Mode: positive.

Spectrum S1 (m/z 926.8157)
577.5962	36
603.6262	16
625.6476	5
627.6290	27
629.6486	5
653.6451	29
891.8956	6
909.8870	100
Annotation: Composition C59H108NO6+; not identified further. A better scan would help confirm this. tR 1678 s.

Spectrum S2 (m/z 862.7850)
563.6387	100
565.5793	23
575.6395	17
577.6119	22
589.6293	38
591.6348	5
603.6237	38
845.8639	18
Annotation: Tentative composition C54H104NO6+. A better scan would help confirm this. tR 1675 s.
Peaks: m/z 589.6293 C41H81O+

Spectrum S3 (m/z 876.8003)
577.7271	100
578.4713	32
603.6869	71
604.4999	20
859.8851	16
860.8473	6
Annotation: Composition C55H106NO6+; not identified further. A better scan would help confirm this. tR 1687 s.

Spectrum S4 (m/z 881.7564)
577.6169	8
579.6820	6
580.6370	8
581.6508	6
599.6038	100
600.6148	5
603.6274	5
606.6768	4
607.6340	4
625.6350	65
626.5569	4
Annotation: Composition C55H102NaO6+; not identified further. A better scan would help confirm this. tR 1692 s.

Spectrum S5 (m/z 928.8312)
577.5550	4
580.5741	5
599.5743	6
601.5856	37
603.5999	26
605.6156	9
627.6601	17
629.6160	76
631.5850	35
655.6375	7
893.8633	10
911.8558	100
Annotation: Composition C59H110NO6+; not identified further. A better scan would help confirm this. tR 1699 s.

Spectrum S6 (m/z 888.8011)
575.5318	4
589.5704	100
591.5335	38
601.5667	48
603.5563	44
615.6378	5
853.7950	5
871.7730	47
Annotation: Composition C56H106NO6+; not identified further. Class: Glycerolipids. A better scan would help confirm this. tR 1676 s.
Peaks: m/z 871.7730 C56H103O6+ (loss of NH3); m/z 603.5563 C36H75O6+; m/z 591.5335 C38H71O4+

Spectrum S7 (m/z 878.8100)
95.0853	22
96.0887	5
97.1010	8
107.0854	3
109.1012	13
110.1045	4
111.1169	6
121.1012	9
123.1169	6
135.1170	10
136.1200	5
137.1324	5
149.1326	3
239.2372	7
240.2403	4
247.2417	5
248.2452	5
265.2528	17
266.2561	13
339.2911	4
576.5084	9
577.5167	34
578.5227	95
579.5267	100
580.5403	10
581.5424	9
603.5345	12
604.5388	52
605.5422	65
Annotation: Tentative composition C55H106NO6+. The selected precursor is its M+2 isotope peak. tR 1698 s.

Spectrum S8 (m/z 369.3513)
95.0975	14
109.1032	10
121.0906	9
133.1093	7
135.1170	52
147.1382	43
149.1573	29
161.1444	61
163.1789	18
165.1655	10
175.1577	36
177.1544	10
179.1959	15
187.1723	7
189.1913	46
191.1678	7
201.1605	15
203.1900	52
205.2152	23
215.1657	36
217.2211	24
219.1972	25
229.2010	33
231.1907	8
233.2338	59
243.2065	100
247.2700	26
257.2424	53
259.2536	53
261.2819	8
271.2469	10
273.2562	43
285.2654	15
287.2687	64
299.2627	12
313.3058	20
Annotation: Tentative composition C27H45+. A better scan would help confirm this. Some main peaks are unassigned, so the spectrum may be mixed. tR 1675 s.

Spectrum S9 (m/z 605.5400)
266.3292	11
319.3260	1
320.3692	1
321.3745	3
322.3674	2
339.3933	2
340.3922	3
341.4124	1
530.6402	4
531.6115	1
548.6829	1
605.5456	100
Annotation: Tentative composition C39H71O4+. The selected precursor is its M+2 isotope peak. tR 1696 s.

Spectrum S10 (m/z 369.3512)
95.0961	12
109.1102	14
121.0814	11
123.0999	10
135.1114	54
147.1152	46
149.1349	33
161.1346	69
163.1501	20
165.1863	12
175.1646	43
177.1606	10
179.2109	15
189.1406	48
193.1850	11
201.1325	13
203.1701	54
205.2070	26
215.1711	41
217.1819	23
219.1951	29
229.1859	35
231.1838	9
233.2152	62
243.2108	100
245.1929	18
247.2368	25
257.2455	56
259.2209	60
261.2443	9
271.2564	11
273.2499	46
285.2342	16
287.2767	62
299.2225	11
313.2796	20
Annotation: Tentative composition C27H45+. Some main peaks are unassigned, so the spectrum may be mixed. tR 1691 s.

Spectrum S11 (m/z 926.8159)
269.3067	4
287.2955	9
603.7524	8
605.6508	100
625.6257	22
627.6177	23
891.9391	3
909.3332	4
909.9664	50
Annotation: Tentative composition C59H108NO6+. tR 1687 s.

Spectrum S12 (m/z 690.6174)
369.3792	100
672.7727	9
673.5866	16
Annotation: Tentative composition C47H80NO2+. A better scan would help confirm this. Some main peaks are unassigned, so the spectrum may be mixed. tR 1694 s.

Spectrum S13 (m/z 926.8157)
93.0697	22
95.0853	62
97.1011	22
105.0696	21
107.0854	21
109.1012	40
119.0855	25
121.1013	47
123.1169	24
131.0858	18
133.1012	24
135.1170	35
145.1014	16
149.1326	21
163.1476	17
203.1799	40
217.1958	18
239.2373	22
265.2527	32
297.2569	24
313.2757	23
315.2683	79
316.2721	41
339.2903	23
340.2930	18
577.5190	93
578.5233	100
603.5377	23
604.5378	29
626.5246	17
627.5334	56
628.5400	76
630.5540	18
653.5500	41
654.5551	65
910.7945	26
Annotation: Composition C59H108NO6+; not identified further. tR 1678 s.
Peaks: m/z 653.5500 C43H73O4+; m/z 628.5400 C41H72O4+•; m/z 627.5334 C41H71O4+; m/z 626.5246 C41H70O4+•; m/z 603.5377 C39H71O4+; m/z 577.5190 C37H69O4+; m/z 339.2903 C21H39O3+; m/z 315.2683 C22H35O+; m/z 313.2757 C22H35N+•; m/z 297.2569 C22H33+; m/z 265.2527 C18H33O+; m/z 239.2373 C16H31O+; m/z 217.1958 C16H25+; m/z 203.1799 C15H23+; m/z 163.1476 C12H19+; m/z 149.1326 C11H17+; m/z 145.1014 C11H13+; m/z 135.1170 C10H15+; m/z 133.1012 C10H13+; m/z 131.0858 C10H11+; m/z 123.1169 C9H15+; m/z 121.1013 C9H13+; m/z 119.0855 C9H11+; m/z 109.1012 C8H13+; m/z 107.0854 C8H11+; m/z 105.0696 C8H9+; m/z 97.1011 C7H13+; m/z 95.0853 C7H11+; m/z 93.0697 C7H9+

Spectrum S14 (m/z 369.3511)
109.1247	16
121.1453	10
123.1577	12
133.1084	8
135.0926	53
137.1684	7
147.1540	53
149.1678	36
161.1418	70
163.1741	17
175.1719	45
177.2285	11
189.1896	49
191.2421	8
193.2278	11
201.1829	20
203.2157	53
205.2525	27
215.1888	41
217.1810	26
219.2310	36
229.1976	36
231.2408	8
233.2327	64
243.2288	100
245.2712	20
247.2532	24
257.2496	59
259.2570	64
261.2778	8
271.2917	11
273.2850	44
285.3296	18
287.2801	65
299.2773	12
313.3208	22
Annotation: Composition C27H45+; not identified further. A better scan would help confirm this. Some main peaks are unassigned, so the spectrum may be mixed. tR 1683 s.

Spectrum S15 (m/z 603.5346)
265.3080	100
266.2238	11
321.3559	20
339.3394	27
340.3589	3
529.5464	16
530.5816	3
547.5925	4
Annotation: Tentative composition C39H71O4+. A better scan would help confirm this. tR 1690 s.

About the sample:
Organism or sample type: Homo sapiens
Acquired on: LTQ Velos ETD
Method: LC-MS/MS lipidomics, positive mode
Material: blood plasma
Study: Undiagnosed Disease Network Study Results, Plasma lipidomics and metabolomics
